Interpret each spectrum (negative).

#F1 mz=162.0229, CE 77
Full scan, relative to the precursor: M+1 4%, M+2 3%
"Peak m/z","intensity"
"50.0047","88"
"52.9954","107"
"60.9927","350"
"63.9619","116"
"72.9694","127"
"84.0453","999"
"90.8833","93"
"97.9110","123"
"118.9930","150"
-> Tentatively N-acetyl-l-cysteine, CC(=O)NC(CS)C(=O)O (C5H9NO3S, [M-H]-). Likely class: Carboxylic acids and derivatives. RT 202 s.
Candidates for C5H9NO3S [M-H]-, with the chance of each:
N-acetyl-l-cysteine, CC(=O)NC(CS)C(=O)O, p=52%
Tiopronin, CC(S)C(=O)NCC(=O)O, p=3%
none of these, p=45%
Peaks:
60.9927 CHO3-
84.0453 C4H6NO- loss of CH2O2S

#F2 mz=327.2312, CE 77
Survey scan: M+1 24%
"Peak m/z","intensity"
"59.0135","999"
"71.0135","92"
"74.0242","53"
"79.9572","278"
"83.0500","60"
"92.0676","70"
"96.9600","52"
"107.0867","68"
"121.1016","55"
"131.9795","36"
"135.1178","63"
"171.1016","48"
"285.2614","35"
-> Tentatively the lipid FA 22:6 (C22H32O2, [M-H]-). RT 203 s.
Peaks:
59.0135 C2H3O2-
71.0135 C3H3O2-
83.0500 C5H7O-
107.0867 C8H11-
121.1016 C9H13-
135.1178 C10H15-

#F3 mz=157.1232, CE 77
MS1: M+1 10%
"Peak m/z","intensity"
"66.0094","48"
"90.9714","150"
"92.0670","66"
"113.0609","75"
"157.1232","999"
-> Ion formula C9H17O2-; adduct and structure open. RT 197 s.

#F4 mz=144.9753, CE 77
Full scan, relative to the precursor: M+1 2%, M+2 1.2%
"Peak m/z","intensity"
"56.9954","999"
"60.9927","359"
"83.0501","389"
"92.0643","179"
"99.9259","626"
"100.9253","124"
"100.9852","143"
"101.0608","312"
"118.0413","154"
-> Neutral losses: CO2 to 100.9852. RT 202 s.

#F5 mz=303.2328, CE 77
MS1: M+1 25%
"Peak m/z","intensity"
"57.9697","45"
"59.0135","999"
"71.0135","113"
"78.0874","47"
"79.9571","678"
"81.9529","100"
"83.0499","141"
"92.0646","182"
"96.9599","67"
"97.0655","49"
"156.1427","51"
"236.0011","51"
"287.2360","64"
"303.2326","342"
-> Probably FA 20:4, C20H32O2, as [M-H]-. RT 208 s.
Peaks:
59.0135 C2H3O2-
71.0135 C3H3O2-
83.0499 C5H7O-
97.0655 C6H9O-
303.2326 precursor

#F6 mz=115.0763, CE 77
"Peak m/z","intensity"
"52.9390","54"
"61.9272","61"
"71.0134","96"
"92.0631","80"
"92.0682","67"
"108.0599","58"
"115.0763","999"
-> Likely formula C6H12O2 ([M-H]-, ion C6H11O2-). The spectrum may be mixed. RT 202 s.

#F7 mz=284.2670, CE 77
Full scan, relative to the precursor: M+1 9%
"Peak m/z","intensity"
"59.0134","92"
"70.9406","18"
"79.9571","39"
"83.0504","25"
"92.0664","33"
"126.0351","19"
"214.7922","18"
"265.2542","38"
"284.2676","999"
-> Fragments with one fitting formula: 83.0504 C5H7O-, 59.0134 C2H3O2-. RT 203 s.

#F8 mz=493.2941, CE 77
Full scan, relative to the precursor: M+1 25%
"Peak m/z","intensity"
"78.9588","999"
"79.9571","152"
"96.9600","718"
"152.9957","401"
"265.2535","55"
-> Tentatively the lipid LPG O-18:2 (C24H47O8P, [M-H]-). RT 208 s.
Peaks:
78.9588 O3P-
152.9957 C3H6O5P-
265.2535 C18H33O-

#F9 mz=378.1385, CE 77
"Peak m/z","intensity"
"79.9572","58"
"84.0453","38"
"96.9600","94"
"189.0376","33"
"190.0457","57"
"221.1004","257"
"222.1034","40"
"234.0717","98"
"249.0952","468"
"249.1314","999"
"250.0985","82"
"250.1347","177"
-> Neutral losses: C5H7NO3 to 249.0952. Candidate ion formulas, none certain: C19H24NO5S-, score 0.23. The spectrum may be mixed. RT 212 s.

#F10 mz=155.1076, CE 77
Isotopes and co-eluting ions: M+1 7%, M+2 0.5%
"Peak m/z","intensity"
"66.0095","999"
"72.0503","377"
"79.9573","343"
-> Ion formula probably C9H15O2-. Much of the strong signal is not assigned to this ion. RT 198 s.

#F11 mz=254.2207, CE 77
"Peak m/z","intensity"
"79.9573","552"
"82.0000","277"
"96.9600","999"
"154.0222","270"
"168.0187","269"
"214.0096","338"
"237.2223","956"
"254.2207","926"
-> Ion formula C16H29O2-; adduct and structure open. What was isolated is the M+1 isotope of that ion. RT 207 s.

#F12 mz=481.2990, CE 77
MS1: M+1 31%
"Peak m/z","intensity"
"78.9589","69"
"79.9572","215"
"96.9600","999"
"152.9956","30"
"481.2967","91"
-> Ion formula probably C27H45O5S-. This spectrum alone may not be enough to confirm it. RT 200 s.
Candidates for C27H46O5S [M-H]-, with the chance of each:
larsucosterol, CC(CCCC(C)(C)O)C1CCC2C3CC=C4CC(OS(=O)(=O)O)CCC4(C)C3CCC12C, p=21%
CC(C)CCCC(C)C1CCC2C3CC4OC45CC(OS(=O)(=O)O)CCC5(C)C3CCC12C, p=5%
hydroxycholesterol 24-sulfate, CC(C)C(CCC(C)C1CCC2C3CC=C4CC(O)CCC4(C)C3CCC12C)OS(=O)(=O)O, p=4%
none of these, p=70%
Peaks:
96.9600 HO4S-
481.2967 precursor

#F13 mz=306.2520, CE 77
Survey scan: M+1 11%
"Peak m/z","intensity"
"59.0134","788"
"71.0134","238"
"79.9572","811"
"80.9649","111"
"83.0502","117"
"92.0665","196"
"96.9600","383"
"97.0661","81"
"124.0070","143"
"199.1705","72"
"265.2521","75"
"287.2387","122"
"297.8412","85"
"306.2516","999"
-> Fragments with one fitting formula: 97.0661 C6H9O-, 83.0502 C5H7O-, 71.0134 C3H3O2-, 59.0134 C2H3O2-. RT 199 s.

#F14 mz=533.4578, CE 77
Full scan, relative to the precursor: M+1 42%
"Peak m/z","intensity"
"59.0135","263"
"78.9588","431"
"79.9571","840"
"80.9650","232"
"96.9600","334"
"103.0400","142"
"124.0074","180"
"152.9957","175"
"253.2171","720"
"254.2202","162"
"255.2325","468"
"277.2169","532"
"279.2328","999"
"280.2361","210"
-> Ion formula probably C34H61O4-. RT 209 s.
Peaks:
59.0135 C2H3O2-
103.0400 C4H7O3-
253.2171 C16H29O2-
255.2325 C16H31O2-
277.2169 C18H29O2-
279.2328 C18H31O2-

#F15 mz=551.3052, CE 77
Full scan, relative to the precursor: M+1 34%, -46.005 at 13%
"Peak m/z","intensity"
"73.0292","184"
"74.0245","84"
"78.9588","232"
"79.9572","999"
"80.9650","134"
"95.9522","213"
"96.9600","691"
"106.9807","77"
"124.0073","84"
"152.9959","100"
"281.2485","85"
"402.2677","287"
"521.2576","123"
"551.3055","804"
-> Fragments with one fitting formula: 74.0245 C2H4NO2-, 73.0292 C3H5O2-. RT 209 s.

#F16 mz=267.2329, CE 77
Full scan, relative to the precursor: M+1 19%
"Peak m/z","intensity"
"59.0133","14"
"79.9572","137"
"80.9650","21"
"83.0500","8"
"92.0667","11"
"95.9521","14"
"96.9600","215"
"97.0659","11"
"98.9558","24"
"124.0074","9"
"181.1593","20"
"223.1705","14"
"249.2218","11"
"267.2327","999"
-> Ion formula probably C17H31O2-. RT 211 s.

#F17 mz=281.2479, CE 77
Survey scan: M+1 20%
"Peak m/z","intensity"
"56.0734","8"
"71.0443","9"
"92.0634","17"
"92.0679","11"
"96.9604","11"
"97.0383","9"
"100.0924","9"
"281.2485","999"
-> Ion formula C18H33O2-; adduct and structure open. Possibly formed in the source. RT 211 s.

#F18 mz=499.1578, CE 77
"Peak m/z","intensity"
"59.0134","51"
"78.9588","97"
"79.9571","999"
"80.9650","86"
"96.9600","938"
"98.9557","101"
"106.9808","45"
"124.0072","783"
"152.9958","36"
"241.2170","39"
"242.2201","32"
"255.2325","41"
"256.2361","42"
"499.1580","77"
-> Fragments with one fitting formula: 59.0134 C2H3O2-. Candidate ion formulas, none certain: C22H31N2O7S2-, score 0.17. The spectrum may be mixed. RT 209 s.

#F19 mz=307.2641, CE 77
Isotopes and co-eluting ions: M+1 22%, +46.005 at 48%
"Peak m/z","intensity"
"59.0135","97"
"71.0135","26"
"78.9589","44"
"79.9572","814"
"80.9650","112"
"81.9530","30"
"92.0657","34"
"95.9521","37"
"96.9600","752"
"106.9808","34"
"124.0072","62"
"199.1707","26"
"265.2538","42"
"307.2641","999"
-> Ion formula probably C20H35O2-. Much of the strong signal is not assigned to this ion. RT 212 s.

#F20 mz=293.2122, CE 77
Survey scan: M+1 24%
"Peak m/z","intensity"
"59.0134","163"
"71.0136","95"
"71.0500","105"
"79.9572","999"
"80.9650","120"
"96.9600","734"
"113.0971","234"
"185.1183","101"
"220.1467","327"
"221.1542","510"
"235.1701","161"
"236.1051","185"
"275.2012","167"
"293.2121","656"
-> Likely formula C18H30O3 ([M-H]-, ion C18H29O3-). RT 211 s.

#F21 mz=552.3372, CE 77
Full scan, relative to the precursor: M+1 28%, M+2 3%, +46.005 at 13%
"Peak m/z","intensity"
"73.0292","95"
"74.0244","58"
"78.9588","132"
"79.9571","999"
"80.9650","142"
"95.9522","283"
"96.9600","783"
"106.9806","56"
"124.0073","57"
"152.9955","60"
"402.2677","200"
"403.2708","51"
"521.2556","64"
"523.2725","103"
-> Candidate ion formulas, none certain: C30H50NO6S-, score 0.50. If right, neutral C30H51NO6S, [M-H]-. Under C30H50NO6S-: main product ions: 402.2677 C21H40NO4S-, 124.0073 C2H6NO3S-, 106.9806 C2H3O3S-, 96.9600 HO4S-, 80.9650 HO3S-, 74.0244 C2H4NO2-, 73.0292 C3H5O2-. RT 209 s.

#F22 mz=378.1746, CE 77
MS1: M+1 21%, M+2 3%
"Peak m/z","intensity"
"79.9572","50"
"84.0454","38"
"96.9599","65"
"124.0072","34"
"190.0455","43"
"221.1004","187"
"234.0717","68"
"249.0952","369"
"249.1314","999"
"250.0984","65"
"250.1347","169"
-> Likely formula C20H29NO4S ([M-H]-, ion C20H28NO4S-). RT 208 s.
Peaks:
96.9599 HO4S-
221.1004 C13H17OS-
249.0952 C14H17O2S-
249.1314 C15H21OS-

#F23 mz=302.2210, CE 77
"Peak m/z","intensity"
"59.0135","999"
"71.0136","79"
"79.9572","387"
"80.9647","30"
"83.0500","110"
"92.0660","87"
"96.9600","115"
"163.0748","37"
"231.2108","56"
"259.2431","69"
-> Fragments with one fitting formula: 83.0500 C5H7O-, 71.0136 C3H3O2-, 59.0135 C2H3O2-. RT 199 s.

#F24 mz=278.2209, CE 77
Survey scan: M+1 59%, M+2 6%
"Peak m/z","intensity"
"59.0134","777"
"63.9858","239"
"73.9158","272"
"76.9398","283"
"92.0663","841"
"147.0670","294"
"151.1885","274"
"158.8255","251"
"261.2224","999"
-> Ion formula C18H29O2-; adduct and structure open. What was isolated is the M+1 isotope of that ion. RT 207 s.

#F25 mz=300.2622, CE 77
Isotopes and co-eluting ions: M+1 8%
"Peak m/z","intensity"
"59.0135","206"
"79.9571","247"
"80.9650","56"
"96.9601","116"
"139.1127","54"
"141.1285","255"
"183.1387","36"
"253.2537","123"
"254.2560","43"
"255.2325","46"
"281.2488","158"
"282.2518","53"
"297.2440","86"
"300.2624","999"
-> Fragments with one fitting formula: 59.0135 C2H3O2-. RT 211 s.

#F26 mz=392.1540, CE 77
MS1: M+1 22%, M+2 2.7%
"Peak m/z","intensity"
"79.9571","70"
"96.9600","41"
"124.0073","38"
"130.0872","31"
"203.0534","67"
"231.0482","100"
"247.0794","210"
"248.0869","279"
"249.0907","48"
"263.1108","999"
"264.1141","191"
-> Neutral losses: C5H7NO3 to 263.1108. Candidate ion formulas, none certain: C20H26NO5S-, score 0.89. If right, neutral C20H27NO5S, [M-H]-. Under C20H26NO5S-: peaks explained: 263.1108 C15H19O2S-, 247.0794 C14H15O2S-, 231.0482 C13H11O2S-, 203.0534 C12H11OS-, 96.9600 HO4S-. RT 208 s.

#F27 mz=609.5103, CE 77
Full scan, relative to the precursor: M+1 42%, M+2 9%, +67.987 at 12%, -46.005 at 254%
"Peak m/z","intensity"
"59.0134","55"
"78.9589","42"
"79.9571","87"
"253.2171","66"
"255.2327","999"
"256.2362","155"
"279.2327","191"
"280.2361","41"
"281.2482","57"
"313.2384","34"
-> Ion formula probably C37H69O6-. RT 205 s.
Peaks:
59.0134 C2H3O2-
253.2171 C16H29O2-
255.2327 C16H31O2-
279.2327 C18H31O2-
281.2482 C18H33O2-

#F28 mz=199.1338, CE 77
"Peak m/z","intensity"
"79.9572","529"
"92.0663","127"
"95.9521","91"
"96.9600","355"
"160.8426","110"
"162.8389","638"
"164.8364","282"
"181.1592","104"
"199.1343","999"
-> Ion formula probably C11H19O3-. The spectrum may be mixed. RT 210 s.

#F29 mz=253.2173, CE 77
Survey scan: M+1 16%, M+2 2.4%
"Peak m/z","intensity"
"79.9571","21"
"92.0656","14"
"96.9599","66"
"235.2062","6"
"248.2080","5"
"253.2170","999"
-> Ion formula C16H29O2-; adduct and structure open. RT 207 s.

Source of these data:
Species named by the depositors: Mus musculus
MS platform: Thermo Q Exactive Orbitrap
Run details: material: Feces; chromatography: HILIC; Merck SeQuant ZIC-pHILIC (150 x 2.1mm,5um)
Project: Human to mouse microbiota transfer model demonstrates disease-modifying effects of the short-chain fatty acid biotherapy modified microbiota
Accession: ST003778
